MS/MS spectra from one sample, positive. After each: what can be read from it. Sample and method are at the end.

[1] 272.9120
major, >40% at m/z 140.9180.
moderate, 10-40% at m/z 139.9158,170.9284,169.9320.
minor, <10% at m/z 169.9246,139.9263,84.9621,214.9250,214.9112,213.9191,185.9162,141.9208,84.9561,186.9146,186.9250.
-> Reads as inorganic or metal-containing ion. Observed at 21 s.

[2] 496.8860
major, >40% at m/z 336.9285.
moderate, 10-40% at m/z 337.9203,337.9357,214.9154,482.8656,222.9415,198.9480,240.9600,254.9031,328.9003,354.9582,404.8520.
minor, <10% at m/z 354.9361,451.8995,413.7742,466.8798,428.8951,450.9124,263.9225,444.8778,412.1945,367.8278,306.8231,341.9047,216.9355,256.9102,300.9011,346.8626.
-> Reads as inorganic or metal-containing ion. Observed at 22 s.

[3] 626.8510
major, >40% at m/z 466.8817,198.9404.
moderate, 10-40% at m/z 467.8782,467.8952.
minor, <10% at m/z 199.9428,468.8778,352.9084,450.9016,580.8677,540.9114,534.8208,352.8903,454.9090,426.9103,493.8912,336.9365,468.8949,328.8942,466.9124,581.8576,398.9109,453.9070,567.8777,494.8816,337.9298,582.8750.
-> Reads as inorganic or metal-containing ion. Observed at 22 s.

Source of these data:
Source given for the study: cover crops
Preparation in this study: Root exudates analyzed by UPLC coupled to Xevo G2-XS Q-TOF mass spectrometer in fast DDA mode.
This injection: material: root exudate
Study: CoverCrop RootExudates LCMS/MS DDA
